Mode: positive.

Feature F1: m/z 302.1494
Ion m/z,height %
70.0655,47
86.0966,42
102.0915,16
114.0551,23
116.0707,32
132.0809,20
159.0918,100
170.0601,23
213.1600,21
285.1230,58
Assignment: [M+H]+ of C16H19N3O3; probably trp-pro, NC(Cc1c[nH]c2ccccc12)C(=O)N1CCCC1C(=O)O or a near isomer. Class: Carboxylic acids and derivatives. (p = 0.75). It comes off at 113 s.
Ranked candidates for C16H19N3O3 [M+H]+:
  75% trp-pro, NC(Cc1c[nH]c2ccccc12)C(=O)N1CCCC1C(=O)O
  25% not listed
Annotated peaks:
  285.1230 C16H17N2O3+ (loss of NH3)
  170.0601 C11H8NO+ (loss of C5H12N2O2)
  159.0918 C10H11N2+ (loss of C6H9NO3)
  132.0809 C9H10N+ (loss of C7H10N2O3)
  116.0707 C5H10NO2+ (loss of C11H10N2O)
  114.0551 C5H8NO2+ (loss of C11H12N2O)
  102.0915 C5H12NO+
  86.0966 C5H12N+
  70.0655 C4H8N+

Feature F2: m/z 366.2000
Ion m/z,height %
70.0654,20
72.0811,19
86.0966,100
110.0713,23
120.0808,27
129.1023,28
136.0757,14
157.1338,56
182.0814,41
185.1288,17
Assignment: Tentatively Ala-Ile-Tyr, CCC(C)C(NC(=O)C(C)N)C(=O)NC(Cc1ccc(O)cc1)C(=O)O or a related isomer (C18H27N3O5, [M+H]+). Class: Polypeptides. (p = 0.52). It comes off at 99 s.
Ranked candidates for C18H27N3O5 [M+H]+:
  17% Ile-Ala-Tyr, CCC(C)C(N)C(=O)NC(C)C(=O)NC(Cc1ccc(O)cc1)C(=O)O
  10% Ala-Ile-Tyr, CCC(C)C(NC(=O)C(C)N)C(=O)NC(Cc1ccc(O)cc1)C(=O)O
  6% Leu-Ala-Tyr, CC(C)CC(N)C(=O)NC(C)C(=O)NC(Cc1ccc(O)cc1)C(=O)O
  67% not listed
Annotated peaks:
  185.1288 C9H17N2O2+ (loss of C9H11NO3)
  182.0814 C9H12NO3+ (loss of C9H16N2O2)
  157.1338 C8H17N2O+
  136.0757 C8H10NO+
  129.1023 C6H13N2O+
  120.0808 C8H10N+
  110.0713 C5H8N3+
  86.0966 C5H12N+
  72.0811 C4H10N+
  70.0654 C4H8N+

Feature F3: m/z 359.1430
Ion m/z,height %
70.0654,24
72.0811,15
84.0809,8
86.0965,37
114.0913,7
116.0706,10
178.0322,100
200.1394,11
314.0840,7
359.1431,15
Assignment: Ion C19H23N2O3S+, likely [M+H]+ of C19H22N2O3S; structure open. (p = 0.88). It comes off at 113 s.
Ranked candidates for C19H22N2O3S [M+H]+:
  43% Deacetyl-O-demethyldiltiazem, CN(C)CCN1C(=O)C(O)C(c2ccc(O)cc2)Sc2ccccc21
  5% Dimethoxanate, CN(C)CCOCCOC(=O)N1c2ccccc2Sc2ccccc21
  52% not listed
Annotated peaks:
  359.1431 precursor
  314.0840 C17H16NO3S+ (loss of C2H7N)
  178.0322 C9H8NOS+ (loss of C10H15NO2)
  116.0706 C5H10NO2+
  114.0913 C6H12NO+
  86.0965 C5H12N+
  84.0809 C5H10N+
  72.0811 C4H10N+
  70.0654 C4H8N+

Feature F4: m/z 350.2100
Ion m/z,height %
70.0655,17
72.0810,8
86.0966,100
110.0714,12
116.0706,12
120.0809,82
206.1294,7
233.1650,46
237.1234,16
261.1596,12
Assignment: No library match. Formula: undetermined. Small ions: 120.0809 C8H10N+, 116.0706 C5H10NO2+, 110.0714 C5H8N3+, 86.0966 C5H12N+, 72.0810 C4H10N+, 70.0655 C4H8N+. Possible markers: 120.0809 (phenylalanine immonium), 86.0966 (leucine or isoleucine immonium), 70.0655 (proline immonium). It comes off at 106 s.

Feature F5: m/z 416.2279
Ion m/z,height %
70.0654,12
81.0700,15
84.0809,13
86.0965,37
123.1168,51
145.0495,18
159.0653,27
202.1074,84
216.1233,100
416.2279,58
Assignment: Ion C20H34NO8+, likely [M+H]+ of C20H33NO8; structure open. A better scan would help confirm this. (p = 0.85). It comes off at 114 s.
Annotated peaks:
  416.2279 precursor
  216.1233 C10H18NO4+
  202.1074 C9H16NO4+
  159.0653 C7H11O4+
  145.0495 C6H9O4+
  123.1168 C9H15+
  86.0965 C5H12N+
  84.0809 C5H10N+
  81.0700 C6H9+
  70.0654 C4H8N+

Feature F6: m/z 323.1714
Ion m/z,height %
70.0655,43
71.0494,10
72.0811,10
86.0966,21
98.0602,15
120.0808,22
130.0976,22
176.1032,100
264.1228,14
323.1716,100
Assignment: Ion C15H23N4O4+, likely [M+H]+ of C15H22N4O4; structure open. Class: Carboxylic acids and derivatives. A better scan would help confirm this. (p = 0.89). It comes off at 100 s.
Annotated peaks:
  323.1716 precursor
  264.1228 C14H18NO4+ (loss of CH5N3)
  176.1032 C6H14N3O3+ (loss of C9H9NO)
  130.0976 C5H12N3O+ (loss of C10H11NO3)
  120.0808 C8H10N+
  98.0602 C5H8NO+
  86.0966 C5H12N+
  72.0811 C4H10N+
  71.0494 C4H7O+
  70.0655 C4H8N+

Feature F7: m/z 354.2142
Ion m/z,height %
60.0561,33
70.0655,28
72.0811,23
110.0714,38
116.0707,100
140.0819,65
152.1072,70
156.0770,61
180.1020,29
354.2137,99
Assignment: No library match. Tentative formulas, best first: C16H28N5O4+, score 0.18. Small ions: 152.1072 C9H14NO+, 140.0819 C6H10N3O+, 116.0707 C5H10NO2+, 110.0714 C5H8N3+, 72.0811 C4H10N+, 70.0655 C4H8N+. Possible markers: 110.0714 (histidine immonium), 70.0655 (proline immonium). It comes off at 103 s.

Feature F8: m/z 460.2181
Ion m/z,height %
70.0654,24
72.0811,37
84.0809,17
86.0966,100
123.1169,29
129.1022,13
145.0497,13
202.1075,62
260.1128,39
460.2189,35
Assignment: Ion formula probably C25H31N3NaO4+. A better scan would help confirm this. (p = 0.77). It comes off at 105 s.
Ranked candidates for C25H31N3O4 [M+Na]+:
  10% Dicoumaroyl Spermidine, O=C(C=Cc1ccc(O)cc1)NCCCCNCCCNC(=O)C=Cc1ccc(O)cc1
  9% O=C1CC(c2ccc(O)cc2)NCCCN(C(=O)C=Cc2ccc(O)cc2)CCCCN1
  6% Lunarine, O=C1CCC23C=CC(=O)NCCCCNCCCNC(=O)C=Cc4ccc(c2c4)OC3C1
  75% not listed
Annotated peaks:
  460.2189 precursor
  260.1128 C12H17N2NaO3+•
  202.1075 C9H16NO4+
  145.0497 C6H9O4+
  129.1022 C6H13N2O+
  123.1169 C9H15+
  86.0966 C5H12N+
  84.0809 C5H10N+
  72.0811 C4H10N+
  70.0654 C4H8N+

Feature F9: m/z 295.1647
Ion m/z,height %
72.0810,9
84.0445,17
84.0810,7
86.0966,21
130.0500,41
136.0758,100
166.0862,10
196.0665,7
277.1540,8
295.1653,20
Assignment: [M+H]+ of C15H22N2O4; probably H-Tyr-Ile-OH, CCC(C)C(NC(=O)C(N)Cc1ccc(O)cc1)C(=O)O or a near isomer. Class: Carboxylic acids and derivatives. (p = 0.76). It comes off at 98 s.
Ranked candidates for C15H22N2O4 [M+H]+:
  8% H-Tyr-Ile-OH, CCC(C)C(NC(=O)C(N)Cc1ccc(O)cc1)C(=O)O
  5% H-Tyr-Leu-OH, CC(C)CC(NC(=O)C(N)Cc1ccc(O)cc1)C(=O)O
  87% not listed
Annotated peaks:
  295.1653 precursor
  277.1540 C15H21N2O3+ (loss of H2O)
  166.0862 C9H12NO2+ (loss of C6H11NO2)
  136.0758 C8H10NO+ (loss of C7H13NO3)
  130.0500 C5H8NO3+ (loss of C10H15NO)
  86.0966 C5H12N+
  84.0810 C5H10N+
  84.0445 C4H6NO+
  72.0810 C4H10N+

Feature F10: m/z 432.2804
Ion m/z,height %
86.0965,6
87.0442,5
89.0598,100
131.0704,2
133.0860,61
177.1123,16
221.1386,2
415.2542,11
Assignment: [M+NH4]+ of C18H38O10, probably Nonaethylene glycol, OCCOCCOCCOCCOCCOCCOCCOCCOCCO. Class: Organooxygen compounds. (p = 0.88). It comes off at 112 s.
Ranked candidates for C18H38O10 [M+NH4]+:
  88% Nonaethylene glycol, OCCOCCOCCOCCOCCOCCOCCOCCOCCO
  12% not listed
Annotated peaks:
  415.2542 C18H39O10+ (loss of NH3)
  177.1123 C8H17O4+ from *CCOCCOCCOCCO
  133.0860 C6H13O3+ from *CCOCCOCCO
  89.0598 C4H9O2+ from *CCOCCO
  87.0442 C4H7O2+

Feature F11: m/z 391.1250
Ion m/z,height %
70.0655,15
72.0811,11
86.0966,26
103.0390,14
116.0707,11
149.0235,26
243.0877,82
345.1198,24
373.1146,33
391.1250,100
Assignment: Tentatively Cc1cc2nc3c(=O)[nH]c(=O)nc-3n(CC(O)C(O)C(O)C(=O)O)c2cc1C or a related isomer (C17H18N4O7, [M+H]+). Class: Pteridines and derivatives. (p = 0.52). It comes off at 110 s.
Ranked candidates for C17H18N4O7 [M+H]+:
  39% Cc1cc2nc3c(=O)[nH]c(=O)nc-3n(CC(O)C(O)C(O)C(=O)O)c2cc1C
  61% not listed
Annotated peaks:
  391.1250 precursor
  373.1146 C17H17N4O6+ (loss of H2O)
  345.1198 C16H17N4O5+ (loss of CH2O2)
  149.0235 C8H5O3+
  116.0707 C5H10NO2+
  103.0390 C4H7O3+
  86.0966 C5H12N+
  72.0811 C4H10N+
  70.0655 C4H8N+

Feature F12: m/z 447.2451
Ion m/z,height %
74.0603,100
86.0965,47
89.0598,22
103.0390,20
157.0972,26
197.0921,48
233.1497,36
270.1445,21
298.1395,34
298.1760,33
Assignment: Ion formula probably C19H35N4O8+. (p = 0.66). It comes off at 113 s.
Annotated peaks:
  298.1760 C14H24N3O4+ (loss of C5H11NO4)
  298.1395 C13H20N3O5+ (loss of C6H15NO3)
  270.1445 C12H20N3O4+ (loss of C7H15NO4)
  233.1497 C10H21N2O4+
  197.0921 C9H13N2O3+
  157.0972 C7H13N2O2+
  103.0390 C4H7O3+
  89.0598 C4H9O2+
  86.0965 C5H12N+
  74.0603 C3H8NO+

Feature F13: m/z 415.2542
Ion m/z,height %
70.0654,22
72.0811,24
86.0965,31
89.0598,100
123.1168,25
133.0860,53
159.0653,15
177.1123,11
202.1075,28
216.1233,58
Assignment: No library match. Tentative formulas, best first: C19H35N4O6+, score 0.12. Small ions: 133.0860 C6H13O3+, 123.1168 C9H15+, 89.0598 C4H9O2+, 86.0965 C5H12N+, 72.0811 C4H10N+, 70.0654 C4H8N+. Possible markers: 133.0860 (polyethylene glycol unit), 89.0598 (polyethylene glycol unit), 86.0965 (leucine or isoleucine immonium). It comes off at 113 s.

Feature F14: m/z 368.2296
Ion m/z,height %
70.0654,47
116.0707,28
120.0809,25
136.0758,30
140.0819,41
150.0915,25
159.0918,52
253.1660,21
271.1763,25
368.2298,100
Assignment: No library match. Tentative formulas, best first: C17H30N5O4+, score 0.22. Small ions: 159.0918 C10H11N2+, 150.0915 C9H12NO+, 140.0819 C6H10N3O+, 136.0758 C8H10NO+, 120.0809 C8H10N+, 116.0707 C5H10NO2+, 70.0654 C4H8N+. Possible markers: 159.0918 (tryptophan immonium), 136.0758 (tyrosine immonium), 120.0809 (phenylalanine immonium). It comes off at 112 s.

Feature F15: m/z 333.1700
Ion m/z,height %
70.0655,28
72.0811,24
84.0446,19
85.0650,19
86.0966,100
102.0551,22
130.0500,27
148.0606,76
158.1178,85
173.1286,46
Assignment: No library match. Formula: undetermined. Small ions: 158.1178 C8H16NO2+, 130.0500 C5H8NO3+, 102.0551 C4H8NO2+, 86.0966 C5H12N+, 85.0650 C5H9O+, 84.0446 C4H6NO+, 72.0811 C4H10N+, 70.0655 C4H8N+. Possible markers: 86.0966 (leucine or isoleucine immonium), 84.0446 (glutamate or glutamine fragment), 70.0655 (proline immonium). It comes off at 100 s.

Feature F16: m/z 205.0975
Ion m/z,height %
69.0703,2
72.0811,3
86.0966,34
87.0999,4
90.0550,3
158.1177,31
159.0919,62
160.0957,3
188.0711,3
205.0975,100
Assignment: Ion C11H13N2O2+, likely [M+H]+ of C11H12N2O2; structure open. It comes off at 107 s.

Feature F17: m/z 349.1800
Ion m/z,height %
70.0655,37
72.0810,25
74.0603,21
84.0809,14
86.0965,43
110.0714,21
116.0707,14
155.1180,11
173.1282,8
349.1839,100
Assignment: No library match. Formula: undetermined. Small ions: 155.1180 C8H15N2O+, 116.0707 C5H10NO2+, 110.0714 C5H8N3+, 86.0965 C5H12N+, 84.0809 C5H10N+, 74.0603 C3H8NO+, 72.0810 C4H10N+, 70.0655 C4H8N+. Possible markers: 110.0714 (histidine immonium), 86.0965 (leucine or isoleucine immonium), 84.0809 (lysine or pipecolate immonium). It comes off at 101 s.

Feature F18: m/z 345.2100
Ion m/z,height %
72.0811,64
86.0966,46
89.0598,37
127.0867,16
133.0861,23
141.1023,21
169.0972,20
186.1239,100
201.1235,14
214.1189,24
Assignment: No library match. Formula: undetermined. Small ions: 133.0861 C6H13O3+, 127.0867 C6H11N2O+, 89.0598 C4H9O2+, 86.0966 C5H12N+, 72.0811 C4H10N+. Possible markers: 133.0861 (polyethylene glycol unit), 89.0598 (polyethylene glycol unit), 86.0966 (leucine or isoleucine immonium). It comes off at 97 s.

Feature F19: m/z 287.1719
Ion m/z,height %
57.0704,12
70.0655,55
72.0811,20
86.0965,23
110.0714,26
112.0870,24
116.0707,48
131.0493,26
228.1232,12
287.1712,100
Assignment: Ion C12H23N4O4+, likely [M+H]+ of C12H22N4O4; structure open. Class: Carboxylic acids and derivatives. (p = 0.89). It comes off at 106 s.
Annotated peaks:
  287.1712 precursor
  228.1232 C11H18NO4+ (loss of CH5N3)
  131.0493 C9H7O+ (loss of C3H16N4O3)
  116.0707 C5H10NO2+ (loss of C7H13N3O2)
  112.0870 C5H10N3+ (loss of C7H13NO4)
  110.0714 C5H8N3+ (loss of C7H15NO4)
  86.0965 C5H12N+
  72.0811 C4H10N+
  70.0655 C4H8N+
  57.0704 C4H9+

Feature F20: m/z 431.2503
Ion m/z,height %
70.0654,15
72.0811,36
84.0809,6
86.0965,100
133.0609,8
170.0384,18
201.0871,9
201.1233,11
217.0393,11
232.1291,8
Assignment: Tentatively CCC(C)C(N)C(=O)NC(C)C(=O)NC(C(=O)NC(CCC(=O)O)C(=O)O)C(C)C or a related isomer (C19H34N4O7, [M+H]+). (p = 0.51). It comes off at 107 s.
Annotated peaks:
  232.1291 C9H18N3O4+ (loss of C10H17NO3)
  201.1233 C9H17N2O3+
  201.0871 C8H13N2O4+
  133.0609 C4H9N2O3+
  86.0965 C5H12N+
  84.0809 C5H10N+
  72.0811 C4H10N+
  70.0654 C4H8N+

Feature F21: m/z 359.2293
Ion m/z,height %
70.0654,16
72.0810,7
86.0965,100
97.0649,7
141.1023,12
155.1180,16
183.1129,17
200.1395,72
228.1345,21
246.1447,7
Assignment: Tentatively Leu-Asn-Ile, CCC(C)C(NC(=O)C(CC(N)=O)NC(=O)C(N)CC(C)C)C(=O)O or a related isomer (C16H30N4O5, [M+H]+). (p = 0.51). It comes off at 115 s.
Ranked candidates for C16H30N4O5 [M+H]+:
  17% Leu-Asn-Ile, CCC(C)C(NC(=O)C(CC(N)=O)NC(=O)C(N)CC(C)C)C(=O)O
  12% Ile-Asn-Ile, CCC(C)C(N)C(=O)NC(CC(N)=O)C(=O)NC(C(=O)O)C(C)CC
  7% Ile-Asn-Leu, CCC(C)C(N)C(=O)NC(CC(N)=O)C(=O)NC(CC(C)C)C(=O)O
  6% Leu-Asn-Leu, CC(C)CC(N)C(=O)NC(CC(N)=O)C(=O)NC(CC(C)C)C(=O)O
  58% not listed
Annotated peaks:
  246.1447 C10H20N3O4+ (loss of C6H11NO)
  228.1345 C10H18N3O3+ (loss of C6H13NO2)
  200.1395 C9H18N3O2+ (loss of C7H13NO3)
  183.1129 C9H15N2O2+ (loss of C7H16N2O3)
  155.1180 C8H15N2O+
  141.1023 C7H13N2O+
  97.0649 C6H9O+
  86.0965 C5H12N+
  72.0810 C4H10N+
  70.0654 C4H8N+

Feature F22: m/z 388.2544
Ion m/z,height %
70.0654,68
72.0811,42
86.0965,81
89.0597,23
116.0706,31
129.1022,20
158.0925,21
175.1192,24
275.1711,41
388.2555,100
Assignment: Ion formula probably C16H38NO9+. A better scan would help confirm this. (p = 0.73). It comes off at 110 s.
Annotated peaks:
  388.2555 precursor
  89.0597 C4H9O2+

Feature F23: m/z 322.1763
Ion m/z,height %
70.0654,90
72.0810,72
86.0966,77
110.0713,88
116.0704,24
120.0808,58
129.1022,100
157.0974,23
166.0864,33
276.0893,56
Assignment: Ion formula probably C16H24N3O4+. (p = 0.59). It comes off at 114 s.
Annotated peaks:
  166.0864 C9H12NO2+ (loss of C7H12N2O2)
  157.0974 C7H13N2O2+ (loss of C9H11NO2)
  129.1022 C6H13N2O+ (loss of C10H11NO3)
  120.0808 C8H10N+
  116.0704 C5H10NO2+
  110.0713 C5H8N3+
  86.0966 C5H12N+
  72.0810 C4H10N+
  70.0654 C4H8N+

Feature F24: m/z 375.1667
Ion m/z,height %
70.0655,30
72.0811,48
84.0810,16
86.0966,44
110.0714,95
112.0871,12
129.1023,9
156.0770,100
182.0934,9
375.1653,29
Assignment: Tentatively CCOC(=O)NC(Cc1ccccc1)C(=O)NC(Cc1cnc[nH]1)C(=O)O or a related isomer (C18H22N4O5, [M+H]+). (p = 0.50). It comes off at 101 s.
Annotated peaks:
  375.1653 precursor
  182.0934 C8H12N3O2+ (loss of C10H11NO3)
  156.0770 C6H10N3O2+
  129.1023 C6H13N2O+
  112.0871 C5H10N3+
  110.0714 C5H8N3+
  86.0966 C5H12N+
  84.0810 C5H10N+
  72.0811 C4H10N+
  70.0655 C4H8N+

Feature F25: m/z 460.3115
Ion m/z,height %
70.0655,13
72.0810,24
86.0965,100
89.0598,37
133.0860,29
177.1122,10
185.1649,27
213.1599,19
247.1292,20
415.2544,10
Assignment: Ion formula probably C20H46NO10+. Class: Organooxygen compounds. A better scan would help confirm this. (p = 0.75). It comes off at 113 s.
Annotated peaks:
  415.2544 C18H39O10+ (loss of C2H7N)
  177.1122 C8H17O4+
  133.0860 C6H13O3+
  89.0598 C4H9O2+

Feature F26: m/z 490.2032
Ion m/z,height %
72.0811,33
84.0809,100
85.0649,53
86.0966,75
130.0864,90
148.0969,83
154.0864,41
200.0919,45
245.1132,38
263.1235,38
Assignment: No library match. Tentative formulas, best first: C20H32N3O11+, score 0.41. Small ions: 154.0864 C8H12NO2+, 148.0969 C6H14NO3+, 130.0864 C6H12NO2+, 86.0966 C5H12N+, 85.0649 C5H9O+, 84.0809 C5H10N+, 72.0811 C4H10N+. Possible markers: 86.0966 (leucine or isoleucine immonium), 84.0809 (lysine or pipecolate immonium). It comes off at 103 s.

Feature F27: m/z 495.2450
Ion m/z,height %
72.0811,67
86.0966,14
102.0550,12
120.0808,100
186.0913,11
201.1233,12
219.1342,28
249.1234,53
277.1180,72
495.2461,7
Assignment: Ion C23H35N4O8+, likely [M+H]+ of C23H34N4O8; structure open. (p = 0.72). It comes off at 105 s.
Annotated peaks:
  495.2461 precursor
  277.1180 C14H17N2O4+
  249.1234 C13H17N2O3+
  219.1342 C9H19N2O4+
  201.1233 C9H17N2O3+
  186.0913 C12H12NO+
  120.0808 C8H10N+
  102.0550 C4H8NO2+
  86.0966 C5H12N+
  72.0811 C4H10N+

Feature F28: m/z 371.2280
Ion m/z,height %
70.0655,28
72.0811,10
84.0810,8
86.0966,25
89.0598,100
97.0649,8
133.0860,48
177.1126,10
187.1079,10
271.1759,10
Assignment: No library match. Tentative formulas, best first: C17H31N4O5+, score 0.18. Small ions: 133.0860 C6H13O3+, 97.0649 C6H9O+, 89.0598 C4H9O2+, 86.0966 C5H12N+, 84.0810 C5H10N+, 72.0811 C4H10N+, 70.0655 C4H8N+. Possible markers: 133.0860 (polyethylene glycol unit), 89.0598 (polyethylene glycol unit), 86.0966 (leucine or isoleucine immonium). It comes off at 108 s.

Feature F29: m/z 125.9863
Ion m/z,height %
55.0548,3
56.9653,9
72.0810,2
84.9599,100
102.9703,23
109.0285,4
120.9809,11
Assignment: Probably not a sample metabolite as such: calcium adduct ion, CaC3H4NO2+. (p = 0.65). It comes off at 96 s.

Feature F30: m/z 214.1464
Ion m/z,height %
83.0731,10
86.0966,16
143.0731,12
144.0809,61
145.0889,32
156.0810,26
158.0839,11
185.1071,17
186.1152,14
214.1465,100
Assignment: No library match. Formula: undetermined. Precursor loses C2H4 to 186.1152, C4H8 to 158.0839. Small ions: 156.0810 C11H10N+, 144.0809 C10H10N+. It comes off at 108 s.

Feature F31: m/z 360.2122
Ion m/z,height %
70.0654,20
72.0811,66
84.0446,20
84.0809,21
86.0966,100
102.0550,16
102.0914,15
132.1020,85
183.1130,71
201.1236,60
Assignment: Tentatively Glu-Val-Leu, CC(C)CC(NC(=O)C(NC(=O)C(N)CCC(=O)O)C(C)C)C(=O)O or a related isomer (C16H29N3O6, [M+H]+). (p = 0.52). It comes off at 97 s.
Ranked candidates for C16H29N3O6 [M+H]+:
  36% Glu-Val-Leu, CC(C)CC(NC(=O)C(NC(=O)C(N)CCC(=O)O)C(C)C)C(=O)O
  5% Glu-Val-Ile, CCC(C)C(NC(=O)C(NC(=O)C(N)CCC(=O)O)C(C)C)C(=O)O
  59% not listed
Annotated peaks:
  201.1236 C9H17N2O3+ (loss of C7H13NO3)
  183.1130 C9H15N2O2+ (loss of C7H15NO4)
  132.1020 C6H14NO2+
  102.0914 C5H12NO+
  102.0550 C4H8NO2+
  86.0966 C5H12N+
  84.0809 C5H10N+
  84.0446 C4H6NO+
  72.0811 C4H10N+
  70.0654 C4H8N+

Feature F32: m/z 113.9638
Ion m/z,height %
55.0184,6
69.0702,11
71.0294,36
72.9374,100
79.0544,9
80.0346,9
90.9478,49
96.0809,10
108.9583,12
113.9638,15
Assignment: Probably not a sample metabolite as such: iron adduct ion, FeC2H4NO+. (p = 0.97). It comes off at 96 s.

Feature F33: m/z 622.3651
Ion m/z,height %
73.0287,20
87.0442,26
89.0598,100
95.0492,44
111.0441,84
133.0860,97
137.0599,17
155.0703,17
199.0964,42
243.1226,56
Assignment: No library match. Tentative formulas, best first: C26H56NO15+, score 0.29. Small ions: 133.0860 C6H13O3+, 111.0441 C6H7O2+, 95.0492 C6H7O+, 89.0598 C4H9O2+, 87.0442 C4H7O2+, 73.0287 C3H5O2+. Possible markers: 133.0860 (polyethylene glycol unit), 89.0598 (polyethylene glycol unit). It comes off at 114 s.

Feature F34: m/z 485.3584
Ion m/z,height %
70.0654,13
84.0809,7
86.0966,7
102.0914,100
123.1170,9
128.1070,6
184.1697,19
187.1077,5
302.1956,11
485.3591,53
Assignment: [M+H]+ of C26H48N2O6; best candidate, uncertain: CC1(C)CC(OC(=O)CCC(=O)OC2CC(C)(C)N(CCO)C(C)(C)C2)CC(C)(C)N1CCO. (p = 0.61). It comes off at 109 s.
Ranked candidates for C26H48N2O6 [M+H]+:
  61% CC1(C)CC(OC(=O)CCC(=O)OC2CC(C)(C)N(CCO)C(C)(C)C2)CC(C)(C)N1CCO
  5% CCON1C(C)(C)CC(OC(=O)CCC(=O)OC2CC(C)(C)N(OCC)C(C)(C)C2)CC1(C)C
  34% not listed
Annotated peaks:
  485.3591 precursor
  302.1956 C15H28NO5+ (loss of C11H21NO)
  187.1077 C8H15N2O3+
  184.1697 C11H22NO+
  128.1070 C7H14NO+
  123.1170 C9H15+
  102.0914 C5H12NO+
  86.0966 C5H12N+
  84.0809 C5H10N+
  70.0654 C4H8N+

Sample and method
Source given for the study: environmental samples
Acquired on: Q Exactive
Study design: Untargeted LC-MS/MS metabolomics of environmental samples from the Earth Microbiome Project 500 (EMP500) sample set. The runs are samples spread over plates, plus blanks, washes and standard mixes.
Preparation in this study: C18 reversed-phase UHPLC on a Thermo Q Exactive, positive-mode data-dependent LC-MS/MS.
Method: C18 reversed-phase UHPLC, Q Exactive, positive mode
Title: EMP 500 Metabolomics
Repository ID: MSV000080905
